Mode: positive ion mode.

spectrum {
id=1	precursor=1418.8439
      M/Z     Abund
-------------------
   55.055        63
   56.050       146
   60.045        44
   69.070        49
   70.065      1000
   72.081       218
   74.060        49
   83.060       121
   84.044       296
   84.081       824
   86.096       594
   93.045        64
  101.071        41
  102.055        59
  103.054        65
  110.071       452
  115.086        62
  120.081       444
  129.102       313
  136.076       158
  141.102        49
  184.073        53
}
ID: By mass alone: 136.076 C8H10NO+, 129.102 C6H13N2O+, 120.081 C8H10N+, 115.086 C5H11N2O+, 110.071 C5H8N3+, 103.054 C8H7+, 102.055 C4H8NO2+, 93.045 C5H5N2+, 86.096 C5H12N+, 84.081 C5H10N+, 84.044 C4H6NO+, 83.060 C4H7N2+, 72.081 C4H10N+, 70.065 C4H8N+, 56.050 C3H6N+, 55.055 C4H7+. Often a marker: 136.076 (tyrosine immonium), 120.081 (phenylalanine immonium), 110.071 (histidine immonium); isomers are possible. No confident formula. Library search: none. Observed at 5.0 min.

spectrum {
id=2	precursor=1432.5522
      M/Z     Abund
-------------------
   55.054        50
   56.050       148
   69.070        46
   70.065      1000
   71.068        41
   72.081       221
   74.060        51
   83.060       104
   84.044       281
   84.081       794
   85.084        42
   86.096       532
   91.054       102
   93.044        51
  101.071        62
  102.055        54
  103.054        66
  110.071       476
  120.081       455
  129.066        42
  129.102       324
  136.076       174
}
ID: By mass alone: 136.076 C8H10NO+, 129.102 C6H13N2O+, 120.081 C8H10N+, 110.071 C5H8N3+, 103.054 C8H7+, 102.055 C4H8NO2+, 101.071 C4H9N2O+, 93.044 C5H5N2+, 91.054 C7H7+, 86.096 C5H12N+, 84.081 C5H10N+, 84.044 C4H6NO+, 83.060 C4H7N2+, 74.060 C3H8NO+, 72.081 C4H10N+, 70.065 C4H8N+, 56.050 C3H6N+, 55.054 C4H7+. Often a marker: 136.076 (tyrosine immonium), 120.081 (phenylalanine immonium), 110.071 (histidine immonium); isomers are possible. No confident formula. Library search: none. Observed at 5.0 min.

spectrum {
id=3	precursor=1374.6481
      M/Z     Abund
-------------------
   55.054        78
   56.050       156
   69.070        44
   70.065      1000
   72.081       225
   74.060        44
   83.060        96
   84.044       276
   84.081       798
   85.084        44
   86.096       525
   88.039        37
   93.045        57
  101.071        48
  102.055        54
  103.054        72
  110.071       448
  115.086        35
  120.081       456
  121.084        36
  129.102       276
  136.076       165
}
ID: By mass alone: 136.076 C8H10NO+, 129.102 C6H13N2O+, 120.081 C8H10N+, 110.071 C5H8N3+, 103.054 C8H7+, 102.055 C4H8NO2+, 93.045 C5H5N2+, 86.096 C5H12N+, 84.081 C5H10N+, 84.044 C4H6NO+, 83.060 C4H7N2+, 72.081 C4H10N+, 70.065 C4H8N+, 56.050 C3H6N+, 55.054 C4H7+. Often a marker: 136.076 (tyrosine immonium), 120.081 (phenylalanine immonium), 110.071 (histidine immonium); isomers are possible. No confident formula. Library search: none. Observed at 5.0 min.

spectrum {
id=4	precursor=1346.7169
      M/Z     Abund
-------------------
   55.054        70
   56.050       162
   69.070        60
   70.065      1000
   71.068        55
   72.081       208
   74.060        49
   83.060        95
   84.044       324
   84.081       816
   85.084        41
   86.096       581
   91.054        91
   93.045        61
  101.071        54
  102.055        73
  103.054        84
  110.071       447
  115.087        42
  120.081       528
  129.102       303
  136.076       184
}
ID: By mass alone: 136.076 C8H10NO+, 129.102 C6H13N2O+, 120.081 C8H10N+, 110.071 C5H8N3+, 103.054 C8H7+, 102.055 C4H8NO2+, 101.071 C4H9N2O+, 93.045 C5H5N2+, 91.054 C7H7+, 86.096 C5H12N+, 84.081 C5H10N+, 84.044 C4H6NO+, 83.060 C4H7N2+, 72.081 C4H10N+, 70.065 C4H8N+, 69.070 C5H9+, 56.050 C3H6N+, 55.054 C4H7+. Often a marker: 136.076 (tyrosine immonium), 120.081 (phenylalanine immonium), 110.071 (histidine immonium); isomers are possible. No confident formula. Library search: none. Observed at 5.0 min.

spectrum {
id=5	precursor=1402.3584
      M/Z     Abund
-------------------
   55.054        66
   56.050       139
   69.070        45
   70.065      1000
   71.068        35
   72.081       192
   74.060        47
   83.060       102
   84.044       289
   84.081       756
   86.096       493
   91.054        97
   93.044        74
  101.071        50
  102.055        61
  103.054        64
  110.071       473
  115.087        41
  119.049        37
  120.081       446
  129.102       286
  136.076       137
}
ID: By mass alone: 136.076 C8H10NO+, 129.102 C6H13N2O+, 120.081 C8H10N+, 110.071 C5H8N3+, 103.054 C8H7+, 102.055 C4H8NO2+, 101.071 C4H9N2O+, 93.044 C5H5N2+, 91.054 C7H7+, 86.096 C5H12N+, 84.081 C5H10N+, 84.044 C4H6NO+, 83.060 C4H7N2+, 72.081 C4H10N+, 70.065 C4H8N+, 56.050 C3H6N+, 55.054 C4H7+. Often a marker: 120.081 (phenylalanine immonium), 110.071 (histidine immonium), 86.096 (leucine or isoleucine immonium); isomers are possible. No confident formula. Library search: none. Observed at 5.0 min.

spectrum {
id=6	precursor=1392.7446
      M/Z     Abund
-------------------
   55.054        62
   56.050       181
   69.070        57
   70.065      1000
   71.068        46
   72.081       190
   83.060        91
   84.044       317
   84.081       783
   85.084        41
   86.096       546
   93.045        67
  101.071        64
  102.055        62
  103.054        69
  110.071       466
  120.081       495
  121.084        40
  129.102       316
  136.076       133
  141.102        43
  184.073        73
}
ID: By mass alone: 136.076 C8H10NO+, 129.102 C6H13N2O+, 120.081 C8H10N+, 110.071 C5H8N3+, 103.054 C8H7+, 102.055 C4H8NO2+, 101.071 C4H9N2O+, 93.045 C5H5N2+, 86.096 C5H12N+, 84.081 C5H10N+, 84.044 C4H6NO+, 83.060 C4H7N2+, 72.081 C4H10N+, 70.065 C4H8N+, 69.070 C5H9+, 56.050 C3H6N+, 55.054 C4H7+. Often a marker: 120.081 (phenylalanine immonium), 110.071 (histidine immonium), 84.081 (lysine or pipecolate immonium); isomers are possible. No confident formula. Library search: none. Observed at 5.0 min.

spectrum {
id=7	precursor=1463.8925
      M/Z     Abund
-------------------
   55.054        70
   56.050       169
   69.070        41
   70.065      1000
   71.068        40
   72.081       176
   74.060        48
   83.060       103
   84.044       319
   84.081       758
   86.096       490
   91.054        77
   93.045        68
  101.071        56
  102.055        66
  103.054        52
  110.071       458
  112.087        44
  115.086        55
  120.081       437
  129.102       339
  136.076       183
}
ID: By mass alone: 136.076 C8H10NO+, 129.102 C6H13N2O+, 120.081 C8H10N+, 115.086 C5H11N2O+, 110.071 C5H8N3+, 103.054 C8H7+, 102.055 C4H8NO2+, 101.071 C4H9N2O+, 93.045 C5H5N2+, 91.054 C7H7+, 86.096 C5H12N+, 84.081 C5H10N+, 84.044 C4H6NO+, 83.060 C4H7N2+, 72.081 C4H10N+, 70.065 C4H8N+, 56.050 C3H6N+, 55.054 C4H7+. Often a marker: 136.076 (tyrosine immonium), 120.081 (phenylalanine immonium), 110.071 (histidine immonium); isomers are possible. No confident formula. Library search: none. Observed at 5.0 min.

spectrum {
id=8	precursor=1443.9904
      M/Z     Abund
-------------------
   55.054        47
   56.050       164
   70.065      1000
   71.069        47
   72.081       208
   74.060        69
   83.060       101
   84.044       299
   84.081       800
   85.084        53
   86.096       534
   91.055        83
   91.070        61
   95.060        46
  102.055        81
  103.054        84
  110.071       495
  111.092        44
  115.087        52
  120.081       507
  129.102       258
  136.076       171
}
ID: By mass alone: 136.076 C8H10NO+, 129.102 C6H13N2O+, 120.081 C8H10N+, 115.087 C5H11N2O+, 110.071 C5H8N3+, 103.054 C8H7+, 102.055 C4H8NO2+, 91.055 C7H7+, 86.096 C5H12N+, 84.081 C5H10N+, 84.044 C4H6NO+, 83.060 C4H7N2+, 74.060 C3H8NO+, 72.081 C4H10N+, 70.065 C4H8N+, 56.050 C3H6N+. Often a marker: 136.076 (tyrosine immonium), 120.081 (phenylalanine immonium), 110.071 (histidine immonium); isomers are possible. No confident formula. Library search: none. Observed at 5.0 min.

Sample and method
Organism or sample type: Mus musculus
Acquired on: Q Exactive
Sample: material: blood serum; extract: 70% methanol; genotype: wild type
Study: BAAT knockout mouse metabolome
